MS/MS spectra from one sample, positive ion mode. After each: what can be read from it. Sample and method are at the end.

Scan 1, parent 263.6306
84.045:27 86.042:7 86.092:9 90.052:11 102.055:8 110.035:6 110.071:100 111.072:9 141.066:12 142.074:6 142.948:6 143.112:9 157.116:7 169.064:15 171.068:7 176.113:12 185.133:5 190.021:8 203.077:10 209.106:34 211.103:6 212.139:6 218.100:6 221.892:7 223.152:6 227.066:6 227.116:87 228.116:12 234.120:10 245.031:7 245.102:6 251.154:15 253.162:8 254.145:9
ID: Unknown. It comes off at 113 s.

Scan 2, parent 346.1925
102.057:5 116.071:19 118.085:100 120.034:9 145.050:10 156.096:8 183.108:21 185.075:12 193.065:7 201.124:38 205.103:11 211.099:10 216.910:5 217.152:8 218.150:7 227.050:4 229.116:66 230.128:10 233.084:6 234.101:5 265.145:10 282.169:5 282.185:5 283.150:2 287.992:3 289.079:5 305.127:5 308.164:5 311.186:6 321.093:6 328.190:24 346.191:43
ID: Fragments with one fitting formula: 118.085 C5H12NO2+, 116.071 C5H10NO2+. It comes off at 114 s.

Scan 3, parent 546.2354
130.101:3 163.016:4 167.072:3 181.091:3 199.070:3 199.107:3 203.013:4 203.102:100 204.110:6[C6H14N5O3+] 215.136:15 217.146:3 227.062:3 228.066:3 230.110:3 245.074:20 246.046:3 256.085:4 263.123:4[C10H19N2O6+] 266.112:3 274.141:3 276.116:3 286.151:3 301.172:3 302.152:4 302.175:3 316.181:3 331.160:6 344.142:9[C9H22N5O9+] 345.110:3 345.155:3 382.146:3 413.155:4 426.192:3 527.253:3 527.289:6 546.241:15[C22H36N5O11+ precursor]
ID: Ion C22H36N5O11+, likely [M+H]+ of C22H35N5O11; structure open. Likely class: Polypeptides. This scan alone may not settle the call. (p = 0.85). It comes off at 120 s.
Structure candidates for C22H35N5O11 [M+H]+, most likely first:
- CC(C)C(NC(=O)C(N)CC(=O)O)C(=O)N1CCCC1C(=O)NC(CO)C(=O)NC(CCC(=O)O)C(=O)O (in silico), p=17%
- other, p=83%

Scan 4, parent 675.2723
148.057:6 169.099:7[C8H13N2O2+] 173.089:5 183.075:5 185.092:45[C8H13N2O3+] 199.077:7[C13H11O2+] 227.054:5 235.092:15[C8H15N2O6+] 244.128:49 245.076:31[C9H13N2O6+] 245.134:5 246.078:5 258.122:5 261.118:9 269.115:7 284.078:5 286.137:7 297.130:7 315.134:4 322.061:5 322.118:7 332.146:100 333.145:10 340.152:16 344.147:10 353.232:5 358.167:6 361.016:5 365.134:5 413.197:8 417.143:11 431.215:9 445.245:6 504.242:9 626.075:8 675.278:78[C27H43N6O14+ precursor]
ID: Ion C27H43N6O14+, likely [M+H]+ of C27H42N6O14; structure open. This scan alone may not settle the call. (p = 0.74). It comes off at 128 s.

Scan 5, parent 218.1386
99.030:4 99.048:8 104.006:5 123.080:4[C8H11O+ (C2H9NO3 lost)] 127.073:7 135.084:6 165.079:6 183.103:100[C10H15O3+ (H2O + NH3 lost)] 184.107:7 185.109:5 197.126:5 199.093:7 199.121:4 199.147:7 201.104:12 201.152:6
ID: Ion C10H20NO4+, likely [M+NH4]+ of C10H16O4; structure open. This scan alone may not settle the call. (p = 0.88). It comes off at 130 s.
Structure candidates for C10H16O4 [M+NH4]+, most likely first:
- 6,9-dioxo-decanoic acid, CC(=O)CCC(=O)CCCCC(=O)O, p=5%
- 2-[1-(carboxymethyl)cyclohexyl]acetic acid, O=C(O)CC1(CC(=O)O)CCCCC1, p=3%
- CC12CCC3(C)C(C)(OOC3(C)O1)O2, p=3%
- other, p=89%

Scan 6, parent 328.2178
86.095:3 107.049:2 114.094:3 116.070:100[C5H10NO2+] 117.070:8[C9H9+] 130.067:3 139.128:2 143.068:2 159.038:2 167.109:2 179.098:2 181.047:2 183.067:3 185.164:43[C10H21N2O+] 186.169:7 196.075:2 211.059:2 213.116:3 213.160:84[C11H21N2O2+] 214.164:19 229.151:5 233.995:3 244.165:2 257.022:3 258.151:2 281.165:4 284.159:2 285.283:3 287.185:2 326.172:2 326.212:3
ID: [M+H]+ of C16H29N3O4; a weak lead is Ile-Val-Pro, CCC(C)C(N)C(=O)NC(C(=O)N1CCCC1C(=O)O)C(C)C or something close to it. Likely class: Carboxylic acids and derivatives. (p = 0.52). It comes off at 140 s.
Structure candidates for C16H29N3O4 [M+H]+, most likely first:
- Val-Leu-Pro, CC(C)CC(NC(=O)C(N)C(C)C)C(=O)N1CCCC1C(=O)O, p=29%
- Val-Ile-Pro, CCC(C)C(NC(=O)C(N)C(C)C)C(=O)N1CCCC1C(=O)O, p=14%
- Ile-Val-Pro, CCC(C)C(N)C(=O)NC(C(=O)N1CCCC1C(=O)O)C(C)C, p=6%
- Leu-Val-Pro, CC(C)CC(N)C(=O)NC(C(=O)N1CCCC1C(=O)O)C(C)C, p=5%
- other, p=46%

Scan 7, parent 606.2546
159.056:3[C9H7N2O+] 175.103:3 187.077:3[C12H11O2+] 198.132:3 203.103:27[C8H15N2O4+] 204.096:3 217.080:15 227.070:10[C14H11O3+] 231.096:16 234.116:3 243.131:12[C6H19N4O6+] 244.127:18[C5H18N5O6+] 245.075:11[C4H13N4O8+] 246.078:4 255.093:3 257.042:3 257.102:6 263.134:4[C9H19N4O5+] 282.082:3 288.192:6[C13H26N3O4+] 317.139:3 328.224:6[C16H30N3O4+] 346.120:18[C8H20N5O10+] 347.129:9[C10H23N2O11+] 376.168:12[C10H26N5O10+] 377.176:3[C12H29N2O11+] 444.235:5 449.179:3 475.171:17 476.157:5 494.180:3[C22H28N3O10+] 553.292:5 588.254:4[C24H38N5O12+ (H2O lost)] 603.306:5 603.341:3 606.262:100[C24H40N5O13+ precursor]
ID: Tentative composition C24H40N5O13+. The call may need more than this one scan. (p = 0.55). It comes off at 141 s.

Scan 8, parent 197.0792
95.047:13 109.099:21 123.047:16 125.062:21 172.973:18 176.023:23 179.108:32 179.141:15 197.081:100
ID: Tentative composition C10H13O4+. This scan alone may not settle the call. It comes off at 143 s.

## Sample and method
Organism: Mus musculus
Acquired on: maXis
Preparation in this study: Mouse samples and SA113 culture extracts (EtOAc/CHCl3 or MeOH) analysed by LC-MS on a maXis qTOF instrument.
Group: G1
Dataset: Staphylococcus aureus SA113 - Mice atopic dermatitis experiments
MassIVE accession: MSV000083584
